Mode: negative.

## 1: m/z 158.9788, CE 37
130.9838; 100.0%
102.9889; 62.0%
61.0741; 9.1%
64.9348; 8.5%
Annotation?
Probably not a sample metabolite as such: magnesium adduct ion, MgC3H3O6-. This scan alone may not settle the call. Retention time: 1803 s.

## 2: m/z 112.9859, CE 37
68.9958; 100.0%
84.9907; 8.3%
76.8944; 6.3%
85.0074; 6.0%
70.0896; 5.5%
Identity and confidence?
Likely Trifluoroacetic acid, O=C(O)C(F)(F)F (C2HF3O2, [M-H]-). This scan alone may not settle the call. Retention time: 1804 s.
Ranked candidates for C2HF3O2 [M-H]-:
  Trifluoroacetic acid, O=C(O)C(F)(F)F 0.77
  none of these 0.23
Peaks:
  68.9958 CF3- (loss of CO2)
  84.9907 CF3O- (loss of CO)

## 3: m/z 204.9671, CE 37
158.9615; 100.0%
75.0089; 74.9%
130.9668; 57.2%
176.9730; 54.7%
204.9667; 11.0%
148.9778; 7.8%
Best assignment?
Likely inorganic or metal-containing ion. Retention time: 1804 s.

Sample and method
Species: Mus musculus
Mass spectrometer: Thermo Q Exactive Plus Orbitrap
Sample: treatment: 5 mM glutamine resupply after glutamine-free medium; genotype: wild type; time: 60 min after glutamine; material: primary hepatocytes; chromatography: Other; HILICpak VT50 2D column (150 mm x 2.0 mm, 5 µm particle size, Shodex, Japan)
Study: GLS2KO vs WT mouse hepatocytes
